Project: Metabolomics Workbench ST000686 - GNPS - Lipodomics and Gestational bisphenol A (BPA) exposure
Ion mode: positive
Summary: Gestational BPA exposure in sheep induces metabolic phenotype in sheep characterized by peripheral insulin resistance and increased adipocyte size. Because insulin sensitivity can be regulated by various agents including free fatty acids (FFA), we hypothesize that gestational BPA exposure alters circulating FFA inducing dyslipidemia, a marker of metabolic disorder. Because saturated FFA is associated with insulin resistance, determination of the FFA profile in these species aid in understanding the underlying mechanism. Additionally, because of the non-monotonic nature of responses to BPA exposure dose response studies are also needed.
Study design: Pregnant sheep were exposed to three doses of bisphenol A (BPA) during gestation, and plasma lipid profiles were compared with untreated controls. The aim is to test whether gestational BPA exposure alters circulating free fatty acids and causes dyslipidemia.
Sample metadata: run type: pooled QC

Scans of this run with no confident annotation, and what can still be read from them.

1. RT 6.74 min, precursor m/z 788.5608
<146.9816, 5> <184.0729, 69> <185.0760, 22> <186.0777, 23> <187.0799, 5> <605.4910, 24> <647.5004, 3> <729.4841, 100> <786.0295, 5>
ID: Probably PC O-36:5, C44H80NO7P, as [M+Na]+. Estimated probability 0.87.
Peaks: 729.4841 C41H71NaO7P+ (C3H9N lost); 146.9816 C2H5NaO4P+

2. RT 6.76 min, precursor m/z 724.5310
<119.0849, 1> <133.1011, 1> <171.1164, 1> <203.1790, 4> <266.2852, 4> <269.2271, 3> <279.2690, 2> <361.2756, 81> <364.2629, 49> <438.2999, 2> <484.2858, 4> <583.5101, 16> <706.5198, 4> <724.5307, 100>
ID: Tentatively the lipid PE O-36:5 (C41H74NO7P, [M+H]+). Estimated probability 0.59.
Peaks: 724.5307 C41H75NO7P+ (precursor); 706.5198 C41H73NO6P+ (H2O lost); 583.5101 C39H67O3+; 361.2756 C23H37O3+; 266.2852 C18H36N+; 203.1790 C15H23+

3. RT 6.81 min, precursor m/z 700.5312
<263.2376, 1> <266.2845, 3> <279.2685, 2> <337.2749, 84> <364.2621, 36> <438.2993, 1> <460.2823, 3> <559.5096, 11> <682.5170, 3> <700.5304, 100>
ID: Tentatively the lipid PE O-34:3 (C39H74NO7P, [M+H]+). Estimated probability 0.58.
Peaks: 700.5304 C39H75NO7P+ (precursor); 559.5096 C37H67O3+; 337.2749 C21H37O3+

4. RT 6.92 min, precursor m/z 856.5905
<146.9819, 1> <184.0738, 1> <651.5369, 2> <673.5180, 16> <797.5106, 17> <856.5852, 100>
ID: Likely formula C48H84NO8P ([M+Na]+, ion C48H84NNaO8P+). Class: Glycerophospholipids. Estimated probability 0.88.
Peaks: 856.5852 C48H84NNaO8P+ (precursor); 797.5106 C45H75NaO8P+ (C3H9N lost)

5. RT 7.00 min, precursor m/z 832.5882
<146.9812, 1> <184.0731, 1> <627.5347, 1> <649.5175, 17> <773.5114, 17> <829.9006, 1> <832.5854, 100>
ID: Likely formula C46H84NO8P ([M+Na]+, ion C46H84NNaO8P+). Estimated probability 0.80.
Peaks: 832.5854 C46H84NNaO8P+ (precursor); 773.5114 C43H75NaO8P+ (C3H9N lost); 146.9812 C2H5NaO4P+

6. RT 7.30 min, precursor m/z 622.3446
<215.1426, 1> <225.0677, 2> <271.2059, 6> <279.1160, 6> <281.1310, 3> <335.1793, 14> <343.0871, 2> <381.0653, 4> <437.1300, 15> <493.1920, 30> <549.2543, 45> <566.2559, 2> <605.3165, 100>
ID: Likely Bis (2,4-di-tert-butylphenyl) pentaerythritol diphosphite, CC(C)(C)c1ccc(OP2OCC3(CO2)COP(Oc2ccc(C(C)(C)C)cc2C(C)(C)C)OC3)c(C(C)(C)C)c1 (C33H50O6P2, [M+NH4]+). Estimated probability 0.71.
Peaks: 605.3165 C33H51O6P2+ (NH3 lost); 549.2543 C29H43O6P2+ (C4H11N lost); 493.1920 C25H35O6P2+; 437.1300 C21H27O6P2+; 271.2059 C19H27O+
Ranked candidates for C33H50O6P2 [M+NH4]+: Bis (2,4-di-tert-butylphenyl) pentaerythritol diphosphite, CC(C)(C)c1ccc(OP2OCC3(CO2)COP(Oc2ccc(C(C)(C)C)cc2C(C)(C)C)OC3)c(C(C)(C)C)c1, p=0.71; none of these, p=0.29

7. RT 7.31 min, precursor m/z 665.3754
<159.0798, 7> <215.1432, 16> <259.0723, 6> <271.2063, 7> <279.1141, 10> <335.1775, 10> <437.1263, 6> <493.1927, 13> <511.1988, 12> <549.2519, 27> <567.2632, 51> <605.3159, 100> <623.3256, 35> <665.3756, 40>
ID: Mass differences fit C3H6 to 623.3256. Candidate ion formulas, none certain: C36H59O7P2+ (score 0.37, explains 97%). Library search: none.

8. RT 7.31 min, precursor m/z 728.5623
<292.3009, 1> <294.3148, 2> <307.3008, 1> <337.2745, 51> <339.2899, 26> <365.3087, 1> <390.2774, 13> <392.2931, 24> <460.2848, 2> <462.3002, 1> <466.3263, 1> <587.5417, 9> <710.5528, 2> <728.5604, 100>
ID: Tentatively the lipid PE O-36:3 (C41H78NO7P, [M+H]+). Estimated probability 0.51.
Peaks: 728.5604 C41H79NO7P+ (precursor); 587.5417 C39H71O3+; 339.2899 C21H39O3+; 337.2745 C21H37O3+; 294.3148 C20H40N+

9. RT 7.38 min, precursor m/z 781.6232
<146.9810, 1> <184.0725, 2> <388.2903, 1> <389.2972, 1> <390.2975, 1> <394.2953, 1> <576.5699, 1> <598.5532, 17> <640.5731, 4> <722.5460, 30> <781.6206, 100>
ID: Likely formula C43H87N2O6P ([M+Na]+, ion C43H87N2NaO6P+). Class: Sphingolipids. Estimated probability 0.94.
Peaks: 781.6206 C43H87N2NaO6P+ (precursor); 722.5460 C40H78NNaO6P+ (C3H9N lost)

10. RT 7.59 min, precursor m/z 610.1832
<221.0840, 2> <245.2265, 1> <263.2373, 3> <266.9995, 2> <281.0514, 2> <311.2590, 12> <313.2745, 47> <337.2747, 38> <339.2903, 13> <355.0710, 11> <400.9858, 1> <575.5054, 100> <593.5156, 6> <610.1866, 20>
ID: Reads as siloxane background ion. A better scan would help confirm this. Estimated probability 0.93.

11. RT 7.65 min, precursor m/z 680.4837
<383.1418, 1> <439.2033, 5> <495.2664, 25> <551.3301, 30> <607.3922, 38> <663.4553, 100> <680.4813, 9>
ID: Likely Tris(2,4-di-tert-butylphenyl)phosphate, CC(C)(C)c1ccc(OP(=O)(Oc2ccc(C(C)(C)C)cc2C(C)(C)C)Oc2ccc(C(C)(C)C)cc2C(C)(C)C)c(C(C)(C)C)c1 (C42H63O4P, [M+NH4]+). Class: Organic phosphoric acids and derivatives. Estimated probability 0.73.
Peaks: 680.4813 C42H67NO4P+ (precursor); 663.4553 C42H64O4P+ (NH3 lost); 607.3922 C38H56O4P+ (C4H11N lost); 551.3301 C34H48O4P+; 495.2664 C30H40O4P+; 439.2033 C26H32O4P+
Ranked candidates for C42H63O4P [M+NH4]+: Tris(2,4-di-tert-butylphenyl)phosphate, CC(C)(C)c1ccc(OP(=O)(Oc2ccc(C(C)(C)C)cc2C(C)(C)C)Oc2ccc(C(C)(C)C)cc2C(C)(C)C)c(C(C)(C)C)c1, p=0.73; tris(3,5-ditert-butylphenyl) phosphate, CC(C)(C)c1cc(OP(=O)(Oc2cc(C(C)(C)C)cc(C(C)(C)C)c2)Oc2cc(C(C)(C)C)cc(C(C)(C)C)c2)cc(C(C)(C)C)c1, p=0.04; none of these, p=0.23

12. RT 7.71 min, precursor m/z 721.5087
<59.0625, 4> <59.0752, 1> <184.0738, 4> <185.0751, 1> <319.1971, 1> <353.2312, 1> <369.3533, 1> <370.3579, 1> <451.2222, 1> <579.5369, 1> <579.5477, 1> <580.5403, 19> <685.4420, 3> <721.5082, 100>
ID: Best ion formula, uncertain: C44H70N2O4P+. This ion alone may not settle the call.

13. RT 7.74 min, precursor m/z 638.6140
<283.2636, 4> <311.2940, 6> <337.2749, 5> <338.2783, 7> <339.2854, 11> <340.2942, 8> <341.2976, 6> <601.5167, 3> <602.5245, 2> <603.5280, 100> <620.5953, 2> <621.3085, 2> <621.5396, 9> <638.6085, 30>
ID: Best ion formula, uncertain: C40H80NO4+. A better scan would help confirm this. Much of the strong signal is not assigned to this ion.

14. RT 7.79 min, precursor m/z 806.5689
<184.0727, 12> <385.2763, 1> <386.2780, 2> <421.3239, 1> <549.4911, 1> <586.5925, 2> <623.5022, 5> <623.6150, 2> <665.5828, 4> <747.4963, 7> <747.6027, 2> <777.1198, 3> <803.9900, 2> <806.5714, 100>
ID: Best ion formula, uncertain: C44H82NNaO8P+. Estimated probability 0.61.
Peaks: 806.5714 C44H82NNaO8P+ (precursor); 747.4963 C41H73NaO8P+ (C3H9N lost); 549.4911 C35H65O4+; 386.2780 C19H42NNaO3P+

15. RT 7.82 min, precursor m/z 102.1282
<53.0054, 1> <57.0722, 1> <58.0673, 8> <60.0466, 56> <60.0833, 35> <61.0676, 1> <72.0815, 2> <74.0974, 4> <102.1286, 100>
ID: Best ion formula, uncertain: C6H16N+.

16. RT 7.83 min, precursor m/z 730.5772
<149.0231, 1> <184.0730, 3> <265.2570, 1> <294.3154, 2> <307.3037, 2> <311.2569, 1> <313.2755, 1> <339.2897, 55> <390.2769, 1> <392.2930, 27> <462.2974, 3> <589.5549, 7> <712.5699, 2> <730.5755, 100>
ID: Tentatively the lipid PE O-36:2 (C41H80NO7P, [M+H]+). Estimated probability 0.55.
Peaks: 730.5755 C41H81NO7P+ (precursor); 589.5549 C39H73O3+; 462.2974 C23H45NO6P+; 339.2897 C21H39O3+; 184.0730 C5H15NO4P+

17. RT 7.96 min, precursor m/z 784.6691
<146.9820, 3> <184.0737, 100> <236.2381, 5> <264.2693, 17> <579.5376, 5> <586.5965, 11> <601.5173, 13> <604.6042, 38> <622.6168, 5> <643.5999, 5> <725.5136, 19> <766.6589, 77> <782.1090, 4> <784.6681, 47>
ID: Mass differences fit H2O to 766.6589, C6H12O6 to 604.6042. No confident formula. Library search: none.

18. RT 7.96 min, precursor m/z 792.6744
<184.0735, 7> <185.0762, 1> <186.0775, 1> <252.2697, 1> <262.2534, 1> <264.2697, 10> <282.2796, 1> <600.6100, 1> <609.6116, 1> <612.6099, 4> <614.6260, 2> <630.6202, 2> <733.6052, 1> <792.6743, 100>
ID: Mass differences fit C6H10O5 to 630.6202, C6H12O6 to 612.6099. No confident formula. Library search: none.

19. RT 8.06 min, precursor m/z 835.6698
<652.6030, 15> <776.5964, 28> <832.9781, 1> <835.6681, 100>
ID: Probably SM 42:2;O2, C47H93N2O6P, as [M+Na]+. Estimated probability 0.82.
Peaks: 835.6681 C47H93N2NaO6P+ (precursor); 776.5964 C44H84NNaO6P+ (C3H9N lost)

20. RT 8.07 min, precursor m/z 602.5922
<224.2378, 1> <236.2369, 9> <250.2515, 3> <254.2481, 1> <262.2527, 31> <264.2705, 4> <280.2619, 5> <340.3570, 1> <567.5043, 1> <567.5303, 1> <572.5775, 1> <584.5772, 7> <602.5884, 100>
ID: Tentatively the lipid Cer 40:2;O2 (C40H77NO3, [M+H-H2O]+). Estimated probability 0.65.
Peaks: 602.5884 C40H76NO2+ (precursor); 584.5772 C40H74NO+ (H2O lost); 280.2619 C18H34NO+; 262.2527 C18H32N+; 236.2369 C16H30N+

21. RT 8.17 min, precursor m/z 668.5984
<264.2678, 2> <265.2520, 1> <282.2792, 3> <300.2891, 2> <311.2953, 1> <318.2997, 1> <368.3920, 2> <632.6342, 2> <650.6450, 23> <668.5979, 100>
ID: Composition C42H79NNaO3+; not identified further. This ion alone may not settle the call.

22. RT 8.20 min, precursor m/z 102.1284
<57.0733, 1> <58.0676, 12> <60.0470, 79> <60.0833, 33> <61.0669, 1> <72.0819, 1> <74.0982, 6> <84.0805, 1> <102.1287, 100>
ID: Best ion formula, uncertain: C6H16N+. Much of the strong signal is not assigned to this ion.

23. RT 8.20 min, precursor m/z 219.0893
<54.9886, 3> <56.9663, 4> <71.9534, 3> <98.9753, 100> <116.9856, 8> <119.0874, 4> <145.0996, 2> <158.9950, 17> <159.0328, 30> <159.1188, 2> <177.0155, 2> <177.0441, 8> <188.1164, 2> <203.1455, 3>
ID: Reads as metal adduct ion. Estimated probability 0.71.

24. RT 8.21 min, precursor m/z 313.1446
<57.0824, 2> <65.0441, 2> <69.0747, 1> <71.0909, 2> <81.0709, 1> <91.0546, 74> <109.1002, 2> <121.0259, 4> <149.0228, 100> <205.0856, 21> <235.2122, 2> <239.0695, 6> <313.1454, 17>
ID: [M+H]+ of C19H20O4; probably Benzyl butyl phthalate, CCCCOC(=O)c1ccccc1C(=O)OCc1ccccc1 or a near isomer. Class: Benzene and substituted derivatives. Estimated probability 0.90.
Peaks: 313.1454 C19H21O4+ (precursor); 239.0695 C15H11O3+ (C4H10O lost); 205.0856 C12H13O3+; 149.0228 C8H5O3+; 91.0546 C7H7+
Ranked candidates for C19H20O4 [M+H]+: Benzyl butyl phthalate, CCCCOC(=O)c1ccccc1C(=O)OCc1ccccc1, p=0.90; none of these, p=0.10

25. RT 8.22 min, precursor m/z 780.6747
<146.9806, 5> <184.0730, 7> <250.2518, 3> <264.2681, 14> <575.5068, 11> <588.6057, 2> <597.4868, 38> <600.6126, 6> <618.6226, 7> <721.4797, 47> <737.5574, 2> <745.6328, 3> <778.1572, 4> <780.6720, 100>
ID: Best ion formula, uncertain: C47H90NO7+.

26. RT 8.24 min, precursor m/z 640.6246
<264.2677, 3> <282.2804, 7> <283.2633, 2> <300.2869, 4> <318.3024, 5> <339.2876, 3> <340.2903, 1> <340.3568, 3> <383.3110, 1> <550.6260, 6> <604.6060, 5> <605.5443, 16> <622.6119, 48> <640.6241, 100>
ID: Tentatively the lipid Cer 40:0;O3 (C40H81NO4, [M+H]+). Estimated probability 0.52.
Peaks: 640.6241 C40H82NO4+ (precursor); 622.6119 C40H80NO3+ (H2O lost); 604.6060 C40H78NO2+ (2 H2O lost); 550.6260 C38H80N+ (C2H2O4 lost); 340.3568 C22H46NO+; 339.2876 C21H39O3+; 318.3024 C18H40NO3+; 283.2633 C18H35O2+; 282.2804 C18H36NO+; 264.2677 C18H34N+

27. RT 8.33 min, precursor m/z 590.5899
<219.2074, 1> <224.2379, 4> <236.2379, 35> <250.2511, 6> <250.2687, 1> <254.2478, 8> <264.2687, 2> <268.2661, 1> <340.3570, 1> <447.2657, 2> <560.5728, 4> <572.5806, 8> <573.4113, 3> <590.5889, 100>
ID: Tentatively the lipid Cer 39:1;O2 (C39H77NO3, [M+H-H2O]+). Estimated probability 0.55.
Peaks: 590.5889 C39H76NO2+ (precursor); 572.5806 C39H74NO+ (H2O lost); 264.2687 C18H34N+; 254.2478 C16H32NO+; 236.2379 C16H30N+; 224.2379 C15H30N+

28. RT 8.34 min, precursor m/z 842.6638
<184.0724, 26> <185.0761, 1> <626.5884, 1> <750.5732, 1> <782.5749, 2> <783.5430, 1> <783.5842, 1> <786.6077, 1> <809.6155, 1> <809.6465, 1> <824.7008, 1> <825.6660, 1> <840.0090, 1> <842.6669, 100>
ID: Probably PC 40:2, C48H92NO8P, as [M+H]+. Estimated probability 0.83.
Peaks: 842.6669 C48H93NO8P+ (precursor); 626.5884 C42H76NO2+; 184.0724 C5H15NO4P+

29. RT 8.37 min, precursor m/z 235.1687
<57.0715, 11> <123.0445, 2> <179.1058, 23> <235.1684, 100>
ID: Tentatively 3,5-Ditert-butyl-4-hydroxybenzaldehyde, CC(C)(C)c1cc(C=O)cc(C(C)(C)C)c1O or a related isomer (C15H22O2, [M+H]+). Estimated probability 0.59.
Peaks: 235.1684 C15H23O2+ (precursor); 179.1058 C11H15O2+ (C4H8 lost); 123.0445 C7H7O2+
Ranked candidates for C15H22O2 [M+H]+: 3,5-Ditert-butyl-4-hydroxybenzaldehyde, CC(C)(C)c1cc(C=O)cc(C(C)(C)C)c1O, p=0.44; 3,5-Di-tert-butylsalicylaldehyde, CC(C)(C)c1cc(C=O)c(O)c(C(C)(C)C)c1, p=0.06; none of these, p=0.50
